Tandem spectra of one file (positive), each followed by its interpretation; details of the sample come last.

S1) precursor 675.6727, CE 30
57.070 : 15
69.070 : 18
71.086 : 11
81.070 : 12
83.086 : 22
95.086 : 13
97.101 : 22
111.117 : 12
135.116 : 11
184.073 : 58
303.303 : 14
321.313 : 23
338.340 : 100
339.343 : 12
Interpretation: Possibly a dimer of the ion at 338.340. By mass alone: 135.116 C10H15+, 111.117 C8H15+, 97.101 C7H13+, 95.086 C7H11+, 83.086 C6H11+, 81.070 C6H9+, 71.086 C5H11+, 69.070 C5H9+. No formula scored well. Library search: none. Eluted at 13.1 min.

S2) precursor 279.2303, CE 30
67.055 : 53 C5H7+
69.070 : 44 C5H9+
81.070 : 91 C6H9+ loss of C12H22O2
83.086 : 45 C6H11+ loss of C12H20O2
95.086 : 88 C7H11+ loss of C11H20O2
97.101 : 36 C7H13+ loss of C11H18O2
109.101 : 69 C8H13+ loss of C10H18O2
121.101 : 24 C9H13+ loss of C9H18O2
123.117 : 34 C9H15+ loss of C9H16O2
133.101 : 24 C10H13+ loss of C8H18O2
149.023 : 85
245.225 : 76
263.236 : 100
279.231 : 26 C18H31O2+ precursor
Interpretation: Composition C18H31O2+; not identified further. Likely class: Fatty Acyls. (p = 1.00). Eluted at 13.0 min.

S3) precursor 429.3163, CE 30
163.111 : 1 C11H15O+
165.090 : 3 C10H13O2+
429.317 : 100 C22H46NaO6+ precursor
Interpretation: Likely Laureth-5, CCCCCCCCCCCCOCCOCCOCCOCCOCCO or a close isomer (C22H46O6, [M+Na]+). Another ion of the same compound would help confirm this. (p = 0.76). Eluted at 13.1 min.

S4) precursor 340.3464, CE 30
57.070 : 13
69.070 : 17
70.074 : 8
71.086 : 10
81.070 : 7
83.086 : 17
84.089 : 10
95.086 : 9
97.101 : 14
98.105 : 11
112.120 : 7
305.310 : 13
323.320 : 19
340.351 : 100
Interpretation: Ion formula probably C22H44NO+. What was isolated is the M+2 isotope of that ion. (p = 0.72). Eluted at 13.0 min.

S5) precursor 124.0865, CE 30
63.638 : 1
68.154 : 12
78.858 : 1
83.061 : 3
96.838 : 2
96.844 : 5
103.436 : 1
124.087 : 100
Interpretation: Composition C6H10N3+; not identified further. This scan alone may not settle the call. Eluted at 13.0 min.

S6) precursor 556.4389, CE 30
57.070 : 27 C4H9+
71.086 : 25 C5H11+
73.065 : 7 C4H9O+
85.101 : 19 C6H13+
87.044 : 5 C4H7O2+
89.060 : 100 C4H9O2+
99.117 : 4 C7H15+
117.091 : 5 C6H13O2+
130.086 : 4
133.085 : 51 C6H13O3+
177.111 : 18 C8H17O4+
257.246 : 6 C16H33O2+
371.226 : 7
539.413 : 12 C28H59O9+ loss of NH3
Interpretation: Likely Octaethylene glycol monododecyl ether, CCCCCCCCCCCCOCCOCCOCCOCCOCCOCCOCCOCCO or a close isomer (C28H58O9, [M+NH4]+). Likely class: Organooxygen compounds. (p = 0.73). Eluted at 13.1 min.
Structure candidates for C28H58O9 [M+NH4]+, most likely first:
Octaethylene glycol monododecyl ether, CCCCCCCCCCCCOCCOCCOCCOCCOCCOCCOCCOCCO 73%
none of these 27%

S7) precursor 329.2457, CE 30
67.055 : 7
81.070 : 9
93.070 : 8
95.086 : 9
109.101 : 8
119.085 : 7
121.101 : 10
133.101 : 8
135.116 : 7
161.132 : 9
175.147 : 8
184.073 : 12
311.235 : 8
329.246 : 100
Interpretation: Losses from the precursor: H2O to 311.235. By mass alone: 161.132 C12H17+, 135.116 C10H15+, 133.101 C10H13+, 121.101 C9H13+, 119.085 C9H11+, 109.101 C8H13+, 95.086 C7H11+, 93.070 C7H9+, 81.070 C6H9+. No formula scored well. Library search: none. Eluted at 13.0 min.

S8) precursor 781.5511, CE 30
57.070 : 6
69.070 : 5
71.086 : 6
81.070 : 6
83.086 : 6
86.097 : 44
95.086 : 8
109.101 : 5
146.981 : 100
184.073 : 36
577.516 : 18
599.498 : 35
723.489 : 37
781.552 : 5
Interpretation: Likely the lipid PC 34:2 (C42H80NO8P, [M+Na]+). What was isolated is the M+1 isotope of that ion. (p = 0.79). Eluted at 13.2 min.

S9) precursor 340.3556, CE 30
57.071 : 4 C4H9+
69.070 : 3 C5H9+
71.086 : 2 C5H11+
83.086 : 3 C6H11+
84.089 : 2
85.101 : 2 C6H13+
88.076 : 5 C4H10NO+
95.086 : 2 C7H11+
97.101 : 2 C7H13+
98.105 : 1
102.091 : 3 C5H12NO+
305.310 : 2
323.321 : 3
340.355 : 100 C22H46NO+ precursor
Interpretation: C22H46NO+; most likely C22H45NO as [M+H]+. No structure assigned. (p = 0.73). Eluted at 13.0 min.
Structure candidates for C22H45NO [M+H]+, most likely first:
Docosanamide, CCCCCCCCCCCCCCCCCCCCCC(N)=O 23%
none of these 77%

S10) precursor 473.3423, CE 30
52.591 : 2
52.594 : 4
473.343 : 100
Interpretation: Composition C24H50NaO7+; not identified further. Another ion of the same compound would help confirm this. Eluted at 13.1 min.

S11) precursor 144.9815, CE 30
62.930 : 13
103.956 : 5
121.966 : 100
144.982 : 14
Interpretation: Reads as inorganic or metal-containing ion. (p = 0.80). Eluted at 13.3 min.

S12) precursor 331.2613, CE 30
67.055 : 11 C5H7+
81.070 : 16 C6H9+
93.070 : 8 C7H9+
95.086 : 15 C7H11+
107.086 : 9 C8H11+
109.101 : 12 C8H13+
119.085 : 11 C9H11+
121.101 : 15 C9H13+
133.101 : 13 C10H13+ loss of C12H22O2
135.116 : 11 C10H15+ loss of C12H20O2
147.116 : 10 C11H15+ loss of C11H20O2
161.132 : 13 C12H17+ loss of C10H18O2
175.147 : 12 C13H19+ loss of C9H16O2
331.262 : 100 C22H35O2+ precursor
Interpretation: Tentatively the lipid FA 22:4;O (C22H36O3, [M+H-H2O]+). (p = 0.84). Eluted at 13.2 min.

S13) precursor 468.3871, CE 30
57.071 : 23 C4H9+
71.086 : 22 C5H11+
73.065 : 4 C4H9O+
85.101 : 17 C6H13+
89.060 : 100
99.117 : 3
107.070 : 4
130.086 : 4
133.085 : 51
177.111 : 17
257.246 : 7 C16H33O2+
283.174 : 19 C12H27O7+ loss of C12H27N
451.361 : 25
452.364 : 5
Interpretation: [M+NH4]+ of C24H50O7; a weak lead is Hexaethylene glycol monododecyl ether, CCCCCCCCCCCCOCCOCCOCCOCCOCCOCCO or something close to it. (p = 0.57). Eluted at 13.1 min.
Structure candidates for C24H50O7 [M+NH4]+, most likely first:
Hexaethylene glycol monododecyl ether, CCCCCCCCCCCCOCCOCCOCCOCCOCCOCCO 57%
none of these 43%

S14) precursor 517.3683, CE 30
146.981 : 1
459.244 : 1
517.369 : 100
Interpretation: Composition C26H54NaO8+; not identified further. Another ion of the same compound would help confirm this. Eluted at 13.1 min.

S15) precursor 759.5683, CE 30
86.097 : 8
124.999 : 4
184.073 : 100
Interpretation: Tentatively the lipid PC 34:2 (C42H80NO8P, [M+H]+). What was isolated is the M+1 isotope of that ion. (p = 0.50). Eluted at 13.2 min.

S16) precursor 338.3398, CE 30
57.071 : 36 C4H9+
69.070 : 45 C5H9+
71.086 : 29 C5H11+
81.070 : 25 C6H9+
83.086 : 51 C6H11+
95.086 : 28 C7H11+
97.101 : 50 C7H13+
100.076 : 18 C5H10NO+
111.117 : 26 C8H15+
114.091 : 18 C6H12NO+
135.116 : 19 C10H15+
303.303 : 24 C22H39+ loss of H2O + NH3
321.314 : 32 C22H41O+ loss of NH3
338.340 : 100 C22H44NO+ precursor
Interpretation: C22H44NO+; most likely C22H43NO as [M+H]+. No structure assigned. Likely class: Fatty Acyls. (p = 0.95). Eluted at 13.1 min.

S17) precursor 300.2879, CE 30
57.071 : 5 C4H9+
62.061 : 100 C2H8NO+
71.086 : 6 C5H11+
85.101 : 3
95.086 : 3
282.278 : 4 C18H36NO+ loss of H2O
283.261 : 9
300.288 : 22 C18H38NO2+ precursor
Interpretation: Likely Palmitoylethanolamide, CCCCCCCCCCCCCCCC(=O)NCCO or a close isomer (C18H37NO2, [M+H]+). (p = 0.88). Eluted at 13.1 min.
Structure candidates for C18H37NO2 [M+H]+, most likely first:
Palmitoylethanolamide, CCCCCCCCCCCCCCCC(=O)NCCO 88%
none of these 12%

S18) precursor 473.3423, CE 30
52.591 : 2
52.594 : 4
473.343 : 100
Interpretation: Ion formula probably C24H50NaO7+. Another ion of the same compound would help confirm this. Eluted at 13.0 min.

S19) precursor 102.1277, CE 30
57.070 : 1 C4H9+ loss of C2H7N
58.066 : 8 C3H8N+ loss of C3H8
60.045 : 1
60.081 : 2 C3H10N+ loss of C3H6
68.026 : 1
72.081 : 4 C4H10N+ loss of C2H6
74.061 : 3
74.097 : 21 C4H12N+ loss of C2H4
102.128 : 100 C6H16N+ precursor
Interpretation: [M+H]+ of C6H15N, probably Triethylamine, CCN(CC)CC. (p = 0.76). Eluted at 13.3 min.
Structure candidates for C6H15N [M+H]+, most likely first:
Triethylamine, CCN(CC)CC 76%
none of these 24%

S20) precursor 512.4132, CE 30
57.070 : 21 C4H9+
71.086 : 20 C5H11+
73.065 : 7 C4H9O+
85.101 : 17 C6H13+
87.044 : 4
89.060 : 100 C4H9O2+
117.091 : 4
133.085 : 57 C6H13O3+
177.111 : 19 C8H17O4+
257.246 : 7
301.273 : 4
327.199 : 15
495.387 : 18 C26H55O8+ loss of NH3
496.389 : 4
Interpretation: [M+NH4]+ of C26H54O8; a weak lead is Dodecylheptaglycol, CCCCCCCCCCCCOCCOCCOCCOCCOCCOCCOCCO or something close to it. (p = 0.53). Eluted at 13.1 min.
Structure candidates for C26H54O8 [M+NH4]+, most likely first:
Dodecylheptaglycol, CCCCCCCCCCCCOCCOCCOCCOCCOCCOCCOCCO 53%
none of these 47%

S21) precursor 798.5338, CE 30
71.073 : 7
81.070 : 4
86.097 : 84 C5H12N+
95.086 : 4 C7H11+
146.981 : 20
162.955 : 100 C2H5KO4P+
184.073 : 90
185.076 : 3
577.517 : 5 C37H69O4+
615.491 : 24
616.495 : 6
739.465 : 80 C39H73KO8P+ loss of C3H9N
740.468 : 23
798.538 : 77 C42H82KNO8P+ precursor
Interpretation: C42H82KNO8P+; most likely C42H82NO8P as [M+K]+. No structure assigned. (p = 0.86). Eluted at 13.2 min.

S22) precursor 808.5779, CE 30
67.055 : 5 C5H7+
69.070 : 8 C5H9+
81.070 : 7 C6H9+
83.086 : 7 C6H11+
86.097 : 45 C5H12N+
95.086 : 8 C7H11+
146.981 : 100 C2H5NaO4P+
184.073 : 32
603.531 : 13 C37H72NaO4+
625.513 : 36
626.516 : 10
749.505 : 37
750.509 : 12
808.578 : 57 C44H84NNaO8P+ precursor
Interpretation: C44H84NNaO8P+; most likely C44H84NO8P as [M+Na]+. No structure assigned. (p = 0.70). Eluted at 13.2 min.

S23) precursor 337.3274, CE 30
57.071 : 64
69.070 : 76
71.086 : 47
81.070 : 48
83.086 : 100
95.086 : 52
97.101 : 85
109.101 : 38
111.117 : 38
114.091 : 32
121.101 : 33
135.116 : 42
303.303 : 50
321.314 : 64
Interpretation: Likely the lipid FA 22:2 amide (C22H41NO, [M+H]+). What was isolated is the M+1 isotope of that ion. (p = 0.86). Eluted at 13.1 min.

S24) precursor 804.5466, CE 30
57.070 : 4
81.070 : 3
86.097 : 41 C5H12N+
95.086 : 4 C7H11+
125.000 : 4
146.981 : 53 C2H5NaO4P+
184.073 : 100
313.272 : 4
599.499 : 4 C37H68NaO4+
621.481 : 43
622.484 : 12
745.473 : 34
746.476 : 11
804.546 : 46 C44H80NNaO8P+ precursor
Interpretation: Ion formula probably C44H80NNaO8P+. (p = 0.88). Eluted at 13.2 min.

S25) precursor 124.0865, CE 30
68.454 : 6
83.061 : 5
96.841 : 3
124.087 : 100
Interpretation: Composition C6H10N3+; not identified further. This scan alone may not settle the call. Eluted at 13.1 min.

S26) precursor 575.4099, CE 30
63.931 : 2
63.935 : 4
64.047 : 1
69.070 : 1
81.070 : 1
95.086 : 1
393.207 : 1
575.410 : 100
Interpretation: Composition C29H60NaO9+; not identified further. Another ion of the same compound would help confirm this. Eluted at 13.3 min.

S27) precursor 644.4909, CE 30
57.070 : 24 C4H9+
71.086 : 25 C5H11+
73.065 : 8 C4H9O+
85.101 : 18 C6H13+
87.044 : 7 C4H7O2+
89.060 : 100 C4H9O2+
117.091 : 8 C6H13O2+
133.085 : 57 C6H13O3+
177.111 : 22 C8H17O4+
221.137 : 4 C10H21O5+
257.246 : 8
301.272 : 6 C18H37O3+
627.465 : 9 C32H67O11+ loss of NH3
644.491 : 7 C32H70NO11+ precursor
Interpretation: [M+NH4]+ of C32H66O11; a weak lead is CCCCCCCCCCCCOCCOCCOCCOCCOCCOCCOCCOCCOCCOCCO or something close to it. (p = 0.53). Eluted at 13.1 min.
Structure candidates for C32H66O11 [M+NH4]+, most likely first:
CCCCCCCCCCCCOCCOCCOCCOCCOCCOCCOCCOCCOCCOCCO 53%
none of these 47%

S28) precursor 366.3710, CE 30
57.071 : 34 C4H9+
69.070 : 41 C5H9+
71.086 : 24 C5H11+
81.070 : 25 C6H9+
83.086 : 41 C6H11+
95.086 : 26 C7H11+
97.101 : 45 C7H13+
109.101 : 17 C8H13+
111.117 : 23 C8H15+
114.091 : 17 C6H12NO+
135.116 : 18 C10H15+
331.334 : 22
349.345 : 36 C24H45O+ loss of NH3
366.371 : 100 C24H48NO+ precursor
Interpretation: C24H48NO+; most likely C24H47NO as [M+H]+. No structure assigned. (p = 0.95). Eluted at 13.1 min.

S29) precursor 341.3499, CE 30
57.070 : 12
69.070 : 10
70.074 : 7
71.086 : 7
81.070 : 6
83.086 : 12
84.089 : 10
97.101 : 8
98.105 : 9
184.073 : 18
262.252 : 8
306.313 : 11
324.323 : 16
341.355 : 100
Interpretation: Losses from the precursor: H2O + NH3 to 306.313. By mass alone: 97.101 C7H13+, 83.086 C6H11+, 81.070 C6H9+, 71.086 C5H11+, 69.070 C5H9+. No formula scored well. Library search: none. Eluted at 13.1 min.

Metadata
Source: Homo sapiens
Run details: method: positive mode, HSS T3 reversed phase; time: 72 h pyruvate deprivation; treatment: nicotinamide 10 mM for 6 h, then pyruvate deprivation; material: colorectal cancer cells; strain: RKO; genotype: SIRT3 knockdown (shSIRT3)
Study: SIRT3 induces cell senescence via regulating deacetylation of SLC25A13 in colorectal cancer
